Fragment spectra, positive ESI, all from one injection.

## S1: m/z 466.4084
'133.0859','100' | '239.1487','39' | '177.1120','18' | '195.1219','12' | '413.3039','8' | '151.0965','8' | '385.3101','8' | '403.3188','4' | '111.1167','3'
By mass alone: 151.0965 C6H15O4+, 133.0859 C6H13O3+. Commonly read as 133.0859 (polyethylene glycol unit), though other structures fit. tR 6.5 min.

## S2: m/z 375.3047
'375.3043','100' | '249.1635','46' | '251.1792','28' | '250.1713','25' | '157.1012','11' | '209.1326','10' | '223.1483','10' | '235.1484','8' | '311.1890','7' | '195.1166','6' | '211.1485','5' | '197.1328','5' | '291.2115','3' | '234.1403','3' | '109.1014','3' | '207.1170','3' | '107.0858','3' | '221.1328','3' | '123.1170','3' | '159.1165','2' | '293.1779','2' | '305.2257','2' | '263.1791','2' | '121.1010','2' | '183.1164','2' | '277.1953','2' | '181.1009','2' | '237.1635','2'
By mass alone: 157.1012 C12H13+, 123.1170 C9H15+, 109.1014 C8H13+, 107.0858 C8H11+. tR 6.5 min.

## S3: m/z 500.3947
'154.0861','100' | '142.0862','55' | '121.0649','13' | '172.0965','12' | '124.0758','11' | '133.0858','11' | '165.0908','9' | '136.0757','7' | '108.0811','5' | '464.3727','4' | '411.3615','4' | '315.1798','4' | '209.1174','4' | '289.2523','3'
By mass alone: 154.0861 C8H12NO2+, 142.0862 C7H12NO2+, 136.0757 C8H10NO+, 133.0858 C6H13O3+, 124.0758 C7H10NO+, 121.0649 C8H9O+. tR 6.5 min.

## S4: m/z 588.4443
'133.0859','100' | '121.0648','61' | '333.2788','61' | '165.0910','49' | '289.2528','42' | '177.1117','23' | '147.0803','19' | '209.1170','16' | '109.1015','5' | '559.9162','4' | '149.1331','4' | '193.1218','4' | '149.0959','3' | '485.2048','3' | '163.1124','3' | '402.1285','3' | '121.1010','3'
By mass alone: 133.0859 C6H13O3+, 121.0648 C8H9O+. Commonly read as 133.0859 (polyethylene glycol unit), though other structures fit. tR 6.5 min.

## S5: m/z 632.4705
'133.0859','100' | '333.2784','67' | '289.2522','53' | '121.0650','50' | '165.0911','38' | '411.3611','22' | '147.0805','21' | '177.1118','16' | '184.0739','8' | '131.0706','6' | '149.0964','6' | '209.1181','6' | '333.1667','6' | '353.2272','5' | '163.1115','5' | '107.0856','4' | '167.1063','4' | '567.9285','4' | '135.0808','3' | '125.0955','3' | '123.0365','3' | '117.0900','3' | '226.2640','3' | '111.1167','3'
By mass alone: 163.1115 C11H15O+, 149.0964 C10H13O+, 133.0859 C6H13O3+, 131.0706 C6H11O3+, 121.0650 C8H9O+. Commonly read as 133.0859 (polyethylene glycol unit), though other structures fit. tR 6.5 min.

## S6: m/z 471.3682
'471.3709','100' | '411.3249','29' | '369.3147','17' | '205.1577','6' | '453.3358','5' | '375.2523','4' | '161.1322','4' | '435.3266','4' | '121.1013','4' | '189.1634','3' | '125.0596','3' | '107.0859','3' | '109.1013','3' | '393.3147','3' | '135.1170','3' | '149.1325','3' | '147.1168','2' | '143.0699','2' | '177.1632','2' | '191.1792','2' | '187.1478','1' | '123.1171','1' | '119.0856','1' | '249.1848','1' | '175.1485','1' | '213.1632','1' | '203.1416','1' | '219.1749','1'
By mass alone: 161.1322 C12H17+, 149.1325 C11H17+, 147.1168 C11H15+, 143.0699 C7H11O3+, 135.1170 C10H15+, 125.0596 C7H9O2+, 109.1013 C8H13+, 107.0859 C8H11+. tR 6.5 min.

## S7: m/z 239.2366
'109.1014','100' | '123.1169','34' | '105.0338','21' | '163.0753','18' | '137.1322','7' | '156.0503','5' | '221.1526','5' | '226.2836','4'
By mass alone: 137.1322 C10H17+, 123.1169 C9H15+, 109.1014 C8H13+. tR 6.5 min.

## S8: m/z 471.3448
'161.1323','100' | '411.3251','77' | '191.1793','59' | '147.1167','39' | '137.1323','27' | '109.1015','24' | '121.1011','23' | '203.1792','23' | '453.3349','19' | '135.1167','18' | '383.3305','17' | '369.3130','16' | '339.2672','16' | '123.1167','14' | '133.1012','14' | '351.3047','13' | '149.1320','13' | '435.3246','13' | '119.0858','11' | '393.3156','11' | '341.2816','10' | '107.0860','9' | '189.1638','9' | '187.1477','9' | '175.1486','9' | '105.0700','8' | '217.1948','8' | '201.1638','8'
By mass alone: 161.1323 C12H17+, 149.1320 C11H17+, 147.1167 C11H15+, 137.1323 C10H17+, 135.1167 C10H15+, 133.1012 C10H13+, 123.1167 C9H15+, 119.0858 C9H11+, 109.1015 C8H13+, 107.0860 C8H11+, 105.0700 C8H9+. tR 6.5 min.

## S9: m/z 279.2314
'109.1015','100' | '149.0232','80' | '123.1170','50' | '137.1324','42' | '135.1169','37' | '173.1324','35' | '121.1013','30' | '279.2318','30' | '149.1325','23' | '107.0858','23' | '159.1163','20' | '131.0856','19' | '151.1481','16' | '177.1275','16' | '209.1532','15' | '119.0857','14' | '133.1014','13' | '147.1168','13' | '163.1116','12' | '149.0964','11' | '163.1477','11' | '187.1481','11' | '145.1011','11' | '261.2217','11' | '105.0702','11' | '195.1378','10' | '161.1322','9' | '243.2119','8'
By mass alone: 163.1477 C12H19+, 163.1116 C11H15O+, 161.1322 C12H17+, 151.1481 C11H19+, 149.1325 C11H17+, 149.0964 C10H13O+, 147.1168 C11H15+, 137.1324 C10H17+, 135.1169 C10H15+, 133.1014 C10H13+, 123.1170 C9H15+, 119.0857 C9H11+, 109.1015 C8H13+, 107.0858 C8H11+, 105.0702 C8H9+. tR 6.6 min.

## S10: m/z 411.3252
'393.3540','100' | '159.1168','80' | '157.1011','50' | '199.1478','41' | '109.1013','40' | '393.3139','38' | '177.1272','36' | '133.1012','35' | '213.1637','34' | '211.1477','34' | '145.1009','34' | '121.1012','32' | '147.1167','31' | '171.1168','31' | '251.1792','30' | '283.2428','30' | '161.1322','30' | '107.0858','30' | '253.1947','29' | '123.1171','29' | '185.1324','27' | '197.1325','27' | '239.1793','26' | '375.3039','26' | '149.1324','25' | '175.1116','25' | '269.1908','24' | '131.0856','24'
By mass alone: 171.1168 C13H15+, 161.1322 C12H17+, 159.1168 C12H15+, 157.1011 C12H13+, 149.1324 C11H17+, 147.1167 C11H15+, 145.1009 C11H13+, 133.1012 C10H13+, 131.0856 C10H11+, 123.1171 C9H15+, 109.1013 C8H13+, 107.0858 C8H11+. tR 6.6 min.

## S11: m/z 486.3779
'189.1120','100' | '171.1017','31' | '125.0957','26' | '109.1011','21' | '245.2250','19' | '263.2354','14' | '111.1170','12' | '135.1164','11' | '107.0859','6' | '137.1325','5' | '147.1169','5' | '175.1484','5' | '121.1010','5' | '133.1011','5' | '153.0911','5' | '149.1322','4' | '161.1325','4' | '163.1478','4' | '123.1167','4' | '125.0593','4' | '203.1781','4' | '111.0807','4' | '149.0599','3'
By mass alone: 171.1017 C9H15O3+, 147.1169 C11H15+, 137.1325 C10H17+, 135.1164 C10H15+, 133.1011 C10H13+, 111.1170 C8H15+, 109.1011 C8H13+, 107.0859 C8H11+. tR 6.6 min.

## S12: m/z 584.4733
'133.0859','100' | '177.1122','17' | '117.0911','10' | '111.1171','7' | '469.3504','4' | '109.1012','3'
By mass alone: 133.0859 C6H13O3+, 117.0911 C6H13O2+, 111.1171 C8H15+. Commonly read as 133.0859 (polyethylene glycol unit), though other structures fit. tR 6.6 min.

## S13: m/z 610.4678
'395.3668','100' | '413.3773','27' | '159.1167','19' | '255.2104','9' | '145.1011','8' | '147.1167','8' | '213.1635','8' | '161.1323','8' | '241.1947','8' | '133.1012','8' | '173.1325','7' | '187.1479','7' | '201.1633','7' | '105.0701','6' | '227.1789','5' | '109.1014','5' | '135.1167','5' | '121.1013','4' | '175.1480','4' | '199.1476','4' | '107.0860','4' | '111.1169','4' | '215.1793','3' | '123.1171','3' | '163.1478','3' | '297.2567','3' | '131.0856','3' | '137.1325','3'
By mass alone: 173.1325 C13H17+, 161.1323 C12H17+, 159.1167 C12H15+, 147.1167 C11H15+, 145.1011 C11H13+, 133.1012 C10H13+, 105.0701 C8H9+. tR 6.6 min.

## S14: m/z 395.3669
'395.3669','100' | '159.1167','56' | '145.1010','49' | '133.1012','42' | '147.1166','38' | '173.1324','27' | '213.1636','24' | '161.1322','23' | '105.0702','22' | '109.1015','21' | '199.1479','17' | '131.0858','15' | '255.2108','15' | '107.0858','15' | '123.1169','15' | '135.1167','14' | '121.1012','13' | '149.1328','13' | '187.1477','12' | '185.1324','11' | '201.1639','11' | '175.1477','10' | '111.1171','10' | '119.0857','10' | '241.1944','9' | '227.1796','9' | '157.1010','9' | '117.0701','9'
By mass alone: 173.1324 C13H17+, 161.1322 C12H17+, 159.1167 C12H15+, 157.1010 C12H13+, 149.1328 C11H17+, 147.1166 C11H15+, 145.1010 C11H13+, 135.1167 C10H15+, 133.1012 C10H13+, 131.0858 C10H11+, 123.1169 C9H15+, 119.0857 C9H11+, 117.0701 C9H9+, 111.1171 C8H15+, 109.1015 C8H13+, 107.0858 C8H11+, 105.0702 C8H9+. tR 6.6 min.

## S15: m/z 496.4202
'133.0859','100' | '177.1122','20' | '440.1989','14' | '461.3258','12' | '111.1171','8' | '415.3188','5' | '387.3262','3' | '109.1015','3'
By mass alone: 133.0859 C6H13O3+, 111.1171 C8H15+. Commonly read as 133.0859 (polyethylene glycol unit), though other structures fit. tR 6.6 min.

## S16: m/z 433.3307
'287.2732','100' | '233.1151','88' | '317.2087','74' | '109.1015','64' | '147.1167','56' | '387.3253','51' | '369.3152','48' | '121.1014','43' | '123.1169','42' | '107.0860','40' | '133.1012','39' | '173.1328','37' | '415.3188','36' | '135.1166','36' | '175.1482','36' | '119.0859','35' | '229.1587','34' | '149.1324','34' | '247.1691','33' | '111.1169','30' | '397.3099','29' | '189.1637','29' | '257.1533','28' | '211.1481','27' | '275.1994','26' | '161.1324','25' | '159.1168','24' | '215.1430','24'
By mass alone: 173.1328 C13H17+, 161.1324 C12H17+, 159.1168 C12H15+, 149.1324 C11H17+, 147.1167 C11H15+, 135.1166 C10H15+, 133.1012 C10H13+, 123.1169 C9H15+, 119.0859 C9H11+, 111.1169 C8H15+, 109.1015 C8H13+, 107.0860 C8H11+. tR 6.6 min.

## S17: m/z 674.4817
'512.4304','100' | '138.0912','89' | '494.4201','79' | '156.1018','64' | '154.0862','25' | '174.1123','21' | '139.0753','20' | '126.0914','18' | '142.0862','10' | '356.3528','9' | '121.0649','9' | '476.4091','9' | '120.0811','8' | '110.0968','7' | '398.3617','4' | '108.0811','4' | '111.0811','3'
By mass alone: 174.1123 C8H16NO3+, 156.1018 C8H14NO2+, 154.0862 C8H12NO2+, 142.0862 C7H12NO2+, 138.0912 C8H12NO+, 126.0914 C7H12NO+, 121.0649 C8H9O+, 120.0811 C8H10N+, 110.0968 C7H12N+. tR 6.6 min.

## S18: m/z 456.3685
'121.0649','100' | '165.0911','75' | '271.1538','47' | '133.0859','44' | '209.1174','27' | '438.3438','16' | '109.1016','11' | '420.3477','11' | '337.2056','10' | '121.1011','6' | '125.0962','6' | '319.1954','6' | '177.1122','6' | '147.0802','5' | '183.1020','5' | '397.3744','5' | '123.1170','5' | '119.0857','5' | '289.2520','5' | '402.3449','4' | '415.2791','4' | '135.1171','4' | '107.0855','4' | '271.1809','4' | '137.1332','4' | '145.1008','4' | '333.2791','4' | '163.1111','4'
By mass alone: 133.0859 C6H13O3+, 125.0962 C8H13O+, 121.0649 C8H9O+, 109.1016 C8H13+. Commonly read as 133.0859 (polyethylene glycol unit), though other structures fit. tR 6.6 min.

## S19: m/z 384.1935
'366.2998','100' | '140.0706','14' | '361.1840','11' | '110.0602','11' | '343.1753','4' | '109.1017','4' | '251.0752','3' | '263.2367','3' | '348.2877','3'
By mass alone: 140.0706 C7H10NO2+, 110.0602 C6H8NO+. tR 6.6 min.

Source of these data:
Organisms in the study include: Homo sapiens, Felis catus
Acquired on: qExactive
Preparation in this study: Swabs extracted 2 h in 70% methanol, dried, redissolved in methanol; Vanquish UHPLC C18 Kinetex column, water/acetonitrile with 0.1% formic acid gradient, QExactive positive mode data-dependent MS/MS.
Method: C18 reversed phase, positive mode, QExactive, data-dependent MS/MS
Extract: 70% methanol swab extract
Data set: Fermentation Festival Samples GNPS
Tags: Fermentation
